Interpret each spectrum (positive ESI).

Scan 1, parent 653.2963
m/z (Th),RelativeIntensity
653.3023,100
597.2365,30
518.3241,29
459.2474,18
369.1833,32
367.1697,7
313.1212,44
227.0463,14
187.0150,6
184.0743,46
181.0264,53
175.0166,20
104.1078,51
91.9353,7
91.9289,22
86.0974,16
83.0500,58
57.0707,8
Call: Precursor loses C4H8 to 597.2365. By mass alone: 104.1078 C5H14NO+, 86.0974 C5H12N+, 57.0707 C4H9+. No confident formula. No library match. Retention 3.9 min.

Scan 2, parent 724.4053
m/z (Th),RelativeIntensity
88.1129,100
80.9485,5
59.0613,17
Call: By mass alone: 88.1129 C5H14N+, 59.0613 C2H7N2+. No confident formula. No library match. Retention 5.2 min.

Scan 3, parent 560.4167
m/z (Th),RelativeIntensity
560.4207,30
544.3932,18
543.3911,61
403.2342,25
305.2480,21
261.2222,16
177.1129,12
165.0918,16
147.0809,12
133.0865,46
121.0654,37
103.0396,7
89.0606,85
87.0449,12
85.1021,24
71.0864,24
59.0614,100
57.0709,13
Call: C30H58NO8+; most likely C30H54O8 as [M+NH4]+. No structure assigned. Estimated probability 0.95. Retention 3.7 min.
Peak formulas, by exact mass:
  57.0709 = C4H9+
  71.0864 = C5H11+
  85.1021 = C6H13+
  87.0449 = C4H7O2+
  103.0396 = C4H7O3+
  121.0654 = C8H9O+
  147.0809 = C10H11O+
  165.0918 = C10H13O2+
  261.2222 = C18H29O+
  305.2480 = C20H33O2+
  403.2342 = C20H35O8+ (C10H23N lost)
  543.3911 = C30H55O8+ (NH3 lost)
  560.4207 = C30H58NO8+ precursor

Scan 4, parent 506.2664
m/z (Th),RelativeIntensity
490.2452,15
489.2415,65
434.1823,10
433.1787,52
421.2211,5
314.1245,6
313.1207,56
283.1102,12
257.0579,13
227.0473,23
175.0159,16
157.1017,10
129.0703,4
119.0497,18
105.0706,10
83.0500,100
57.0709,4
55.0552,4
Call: Best ion formula, uncertain: C27H41NO6P+. Estimated probability 0.51. Retention 3.4 min.
Peak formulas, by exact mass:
  57.0709 = C4H9+
  83.0500 = C5H7O+
  105.0706 = C8H9+
  119.0497 = C8H7O+
  129.0703 = C10H9+
  157.1017 = C12H13+
  175.0159 = C6H8O4P+
  227.0473 = C10H12O4P+
  257.0579 = C11H14O5P+
  283.1102 = C14H20O4P+
  313.1207 = C15H22O5P+ (C12H19NO lost)
  433.1787 = C23H30O6P+ (C4H11N lost)
  489.2415 = C27H38O6P+ (NH3 lost)

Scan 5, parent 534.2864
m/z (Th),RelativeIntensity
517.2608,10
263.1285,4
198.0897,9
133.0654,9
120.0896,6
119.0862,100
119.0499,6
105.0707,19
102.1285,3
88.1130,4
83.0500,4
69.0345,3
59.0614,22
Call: C32H40NO6+; most likely C32H36O6 as [M+NH4]+. No structure assigned. Estimated probability 0.78. Retention 3.5 min.
Peak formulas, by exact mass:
  105.0707 = C8H9+
  119.0499 = C8H7O+
  119.0862 = C9H11+
  133.0654 = C9H9O+
  263.1285 = C15H19O4+
  517.2608 = C32H37O6+ (NH3 lost)

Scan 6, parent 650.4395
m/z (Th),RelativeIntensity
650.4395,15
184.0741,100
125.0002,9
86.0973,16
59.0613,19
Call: Tentatively the lipid PC 25:1;O (C33H65NO9P, [M]+). Estimated probability 0.68. Retention 4.5 min.
Peak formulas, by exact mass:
  86.0973 = C5H12N+
  125.0002 = C2H6O4P+
  650.4395 = C33H65NO9P+ precursor

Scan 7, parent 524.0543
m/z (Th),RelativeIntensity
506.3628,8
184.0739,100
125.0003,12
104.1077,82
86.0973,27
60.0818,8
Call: By mass alone: 104.1077 C5H14NO+, 86.0973 C5H12N+, 60.0818 C3H10N+. Formula candidates: C20H24BrNNaO9+ 0.13. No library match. Retention 5.0 min.

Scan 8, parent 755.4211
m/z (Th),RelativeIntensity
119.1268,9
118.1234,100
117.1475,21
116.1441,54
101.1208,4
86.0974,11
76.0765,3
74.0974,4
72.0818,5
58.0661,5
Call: By mass alone: 118.1234 C6H16NO+, 116.1441 C7H18N+, 86.0974 C5H12N+, 58.0661 C3H8N+. No confident formula. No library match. Retention 4.2 min.

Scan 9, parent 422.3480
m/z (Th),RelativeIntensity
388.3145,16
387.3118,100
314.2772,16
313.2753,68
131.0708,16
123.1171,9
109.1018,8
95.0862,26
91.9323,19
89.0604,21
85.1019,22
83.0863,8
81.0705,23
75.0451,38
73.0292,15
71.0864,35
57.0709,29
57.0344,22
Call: Tentatively [3-(2,3-dihydroxypropoxy)-2-hydroxypropyl] hexadecanoate, CCCCCCCCCCCCCCCC(=O)OCC(O)COCC(O)CO or a related isomer (C22H44O6, [M+NH4]+). Estimated probability 0.52. Retention 4.9 min.
Peak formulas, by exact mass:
  57.0344 = C3H5O+
  57.0709 = C4H9+
  71.0864 = C5H11+
  73.0292 = C3H5O2+
  75.0451 = C3H7O2+
  81.0705 = C6H9+
  83.0863 = C6H11+
  85.1019 = C6H13+
  95.0862 = C7H11+
  109.1018 = C8H13+
  123.1171 = C9H15+
  131.0708 = C6H11O3+
  313.2753 = C19H37O3+ (C3H11NO3 lost)
  387.3118 = C22H43O5+ (H2O + NH3 lost)
Ranked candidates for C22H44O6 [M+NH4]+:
  [3-(2,3-dihydroxypropoxy)-2-hydroxypropyl] hexadecanoate, CCCCCCCCCCCCCCCC(=O)OCC(O)COCC(O)CO, p=42%
  CC(C)CCCCCCCCCCCCC(=O)OCC(O)COCC(O)CO, p=5%
  CCCCCCCCCCCCCCCC(=O)OC(CO)COCC(O)CO (in silico), p=5%
  [2-(2,3-dihydroxypropoxy)-3-hydroxypropyl] hexadecanoate, CCCCCCCCCCCCCCCC(=O)OCC(CO)OCC(O)CO, p=4%
  none of these, p=44%

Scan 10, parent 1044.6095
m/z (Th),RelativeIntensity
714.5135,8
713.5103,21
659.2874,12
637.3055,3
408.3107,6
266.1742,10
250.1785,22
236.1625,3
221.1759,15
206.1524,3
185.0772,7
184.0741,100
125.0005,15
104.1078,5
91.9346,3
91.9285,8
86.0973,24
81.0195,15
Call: By mass alone: 104.1078 C5H14NO+, 86.0973 C5H12N+. No confident formula. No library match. Retention 5.3 min.

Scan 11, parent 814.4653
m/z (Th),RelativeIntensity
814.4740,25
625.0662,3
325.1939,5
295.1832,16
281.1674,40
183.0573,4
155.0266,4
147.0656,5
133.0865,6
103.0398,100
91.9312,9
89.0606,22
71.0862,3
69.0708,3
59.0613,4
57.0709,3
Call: By mass alone: 103.0398 C4H7O3+, 89.0606 C4H9O2+. No confident formula. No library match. Retention 3.5 min.

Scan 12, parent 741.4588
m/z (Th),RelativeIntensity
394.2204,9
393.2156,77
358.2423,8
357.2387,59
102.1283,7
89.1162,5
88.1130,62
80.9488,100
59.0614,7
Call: By mass alone: 102.1283 C6H16N+, 88.1130 C5H14N+, 59.0614 C2H7N2+. No confident formula. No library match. Retention 5.2 min.

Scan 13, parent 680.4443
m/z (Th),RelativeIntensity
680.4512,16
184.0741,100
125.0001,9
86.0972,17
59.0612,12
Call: By mass alone: 86.0972 C5H12N+, 59.0612 C2H7N2+. No confident formula. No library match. Retention 4.9 min.

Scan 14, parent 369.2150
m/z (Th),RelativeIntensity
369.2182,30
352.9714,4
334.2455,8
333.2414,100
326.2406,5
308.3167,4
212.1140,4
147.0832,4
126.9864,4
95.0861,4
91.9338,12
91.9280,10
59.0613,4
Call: C19H35ClNaO3+; most likely C19H35ClO3 as [M+Na]+. No structure assigned. A better scan would help confirm this. Estimated probability 0.80. Retention 4.4 min.
Peak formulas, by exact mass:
  333.2414 = C19H34NaO3+ (HCl lost)
  369.2182 = C19H35ClNaO3+ precursor

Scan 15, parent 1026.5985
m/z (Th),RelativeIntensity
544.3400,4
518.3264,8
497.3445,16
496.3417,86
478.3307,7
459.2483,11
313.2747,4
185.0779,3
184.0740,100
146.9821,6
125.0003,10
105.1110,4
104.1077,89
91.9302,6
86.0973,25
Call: By mass alone: 104.1077 C5H14NO+, 86.0973 C5H12N+. No confident formula. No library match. Retention 3.9 min.

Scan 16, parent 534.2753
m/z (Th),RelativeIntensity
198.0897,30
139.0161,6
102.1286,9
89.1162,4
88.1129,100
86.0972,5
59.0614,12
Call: Formula candidates: C29H41KN3O4+ 0.52. Top candidate: [M+K]+ of C29H41N3O4. If C29H41KN3O4+: fragments: 139.0161 C5H8KO2+, 102.1286 C6H16N+, 88.1129 C5H14N+, 86.0972 C5H12N+, 59.0614 C2H7N2+. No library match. Retention 3.3 min.

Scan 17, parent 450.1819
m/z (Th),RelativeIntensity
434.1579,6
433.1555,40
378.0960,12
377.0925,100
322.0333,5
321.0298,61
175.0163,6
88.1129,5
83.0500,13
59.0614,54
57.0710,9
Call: Precursor loses NH3 to 433.1555. By mass alone: 59.0614 C2H7N2+, 57.0710 C4H9+. Formula candidates: C20H28N5O5S+ 0.17. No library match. Retention 4.0 min.

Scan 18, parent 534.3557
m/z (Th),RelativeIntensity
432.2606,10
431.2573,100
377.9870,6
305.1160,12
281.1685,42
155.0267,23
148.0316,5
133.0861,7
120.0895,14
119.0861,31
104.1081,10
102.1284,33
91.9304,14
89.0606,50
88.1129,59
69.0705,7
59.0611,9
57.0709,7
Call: By mass alone: 119.0861 C9H11+, 104.1081 C5H14NO+, 102.1284 C6H16N+, 89.0606 C4H9O2+, 88.1129 C5H14N+, 69.0705 C5H9+, 59.0611 C2H7N2+, 57.0709 C4H9+. Formula candidates: C29H48N3O6+ 0.18. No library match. Retention 4.4 min.

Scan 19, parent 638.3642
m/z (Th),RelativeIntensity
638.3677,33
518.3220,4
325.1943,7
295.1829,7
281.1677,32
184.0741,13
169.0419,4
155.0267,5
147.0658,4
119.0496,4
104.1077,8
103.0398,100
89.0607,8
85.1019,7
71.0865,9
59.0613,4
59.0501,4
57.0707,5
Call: Best ion formula, uncertain: C31H57ClNO10+. Estimated probability 0.61. Retention 3.8 min.
Peak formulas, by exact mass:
  57.0707 = C4H9+
  59.0501 = C3H7O+
  71.0865 = C5H11+
  85.1019 = C6H13+
  89.0607 = C4H9O2+
  103.0398 = C4H7O3+
  147.0658 = C6H11O4+
  155.0267 = C8H8ClO+
  169.0419 = C9H10ClO+
  281.1677 = C17H26ClO+
  295.1829 = C18H28ClO+
  325.1943 = C19H30ClO2+
  638.3677 = C31H57ClNO10+ precursor
Ranked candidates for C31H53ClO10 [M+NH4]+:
  CCCCCCCCCc1ccc(OCCOCCOCCOCCOCCOCCOCCOCC(=O)O)c(Cl)c1 (in silico), p=19%
  none of these, p=81%

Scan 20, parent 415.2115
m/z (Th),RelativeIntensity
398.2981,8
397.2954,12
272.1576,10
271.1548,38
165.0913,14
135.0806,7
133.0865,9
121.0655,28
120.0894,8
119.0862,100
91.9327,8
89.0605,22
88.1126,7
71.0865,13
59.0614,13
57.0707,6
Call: Best ion formula, uncertain: C24H31O6+. Estimated probability 0.80. Retention 3.4 min.
Peak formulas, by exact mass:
  57.0707 = C4H9+
  71.0865 = C5H11+
  119.0862 = C9H11+
  121.0655 = C8H9O+
  135.0806 = C9H11O+
  165.0913 = C10H13O2+
  271.1548 = C14H23O5+ (C10H8O lost)

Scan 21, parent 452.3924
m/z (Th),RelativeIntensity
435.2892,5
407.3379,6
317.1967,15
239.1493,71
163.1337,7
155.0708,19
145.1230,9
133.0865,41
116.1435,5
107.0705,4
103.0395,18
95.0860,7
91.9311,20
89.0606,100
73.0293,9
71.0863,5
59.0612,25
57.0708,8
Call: Tentatively CCCCCCCCCCCCCCOCCOCCOCCOCCOCCO or a related isomer (C24H50O6, [M+NH4]+). Class: Organooxygen compounds. Estimated probability 0.57. Retention 4.9 min.
Peak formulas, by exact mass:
  57.0708 = C4H9+
  71.0863 = C5H11+
  73.0293 = C3H5O2+
  95.0860 = C7H11+
  103.0395 = C4H7O3+
  107.0705 = C4H11O3+
  145.1230 = C8H17O2+
  155.0708 = C8H11O3+
  163.1337 = C8H19O3+
  239.1493 = C10H23O6+
  407.3379 = C22H47O6+ (C2H7N lost)
Ranked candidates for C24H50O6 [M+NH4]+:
  CCCCCCCCCCCCCCOCCOCCOCCOCCOCCO, p=57%
  none of these, p=43%

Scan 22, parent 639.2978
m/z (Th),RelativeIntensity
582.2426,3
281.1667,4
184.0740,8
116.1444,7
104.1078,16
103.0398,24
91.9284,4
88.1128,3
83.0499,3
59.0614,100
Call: By mass alone: 116.1444 C7H18N+, 104.1078 C5H14NO+, 103.0398 C4H7O3+, 59.0614 C2H7N2+. No confident formula. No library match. Retention 4.1 min.

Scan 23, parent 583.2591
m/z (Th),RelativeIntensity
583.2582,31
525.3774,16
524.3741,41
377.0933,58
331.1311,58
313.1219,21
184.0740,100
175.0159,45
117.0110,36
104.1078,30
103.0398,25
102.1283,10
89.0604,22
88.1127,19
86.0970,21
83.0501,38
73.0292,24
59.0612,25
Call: By mass alone: 104.1078 C5H14NO+, 103.0398 C4H7O3+, 102.1283 C6H16N+, 89.0604 C4H9O2+, 88.1127 C5H14N+, 86.0970 C5H12N+, 83.0501 C5H7O+, 73.0292 C3H5O2+, 59.0612 C2H7N2+. No confident formula. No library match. Retention 4.8 min.

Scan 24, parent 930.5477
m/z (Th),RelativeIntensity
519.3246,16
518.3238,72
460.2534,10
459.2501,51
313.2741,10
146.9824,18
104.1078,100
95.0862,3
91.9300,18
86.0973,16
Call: By mass alone: 104.1078 C5H14NO+, 86.0973 C5H12N+. No confident formula. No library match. Retention 3.9 min.

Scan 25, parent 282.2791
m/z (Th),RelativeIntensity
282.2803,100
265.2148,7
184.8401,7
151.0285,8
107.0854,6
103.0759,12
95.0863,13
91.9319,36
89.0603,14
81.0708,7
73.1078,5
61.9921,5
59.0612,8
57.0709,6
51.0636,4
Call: Best ion formula, uncertain: C18H36NO+. A better scan would help confirm this. Retention 4.0 min.

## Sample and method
Source: Homo sapiens
Acquired on: Q-Exactive
Study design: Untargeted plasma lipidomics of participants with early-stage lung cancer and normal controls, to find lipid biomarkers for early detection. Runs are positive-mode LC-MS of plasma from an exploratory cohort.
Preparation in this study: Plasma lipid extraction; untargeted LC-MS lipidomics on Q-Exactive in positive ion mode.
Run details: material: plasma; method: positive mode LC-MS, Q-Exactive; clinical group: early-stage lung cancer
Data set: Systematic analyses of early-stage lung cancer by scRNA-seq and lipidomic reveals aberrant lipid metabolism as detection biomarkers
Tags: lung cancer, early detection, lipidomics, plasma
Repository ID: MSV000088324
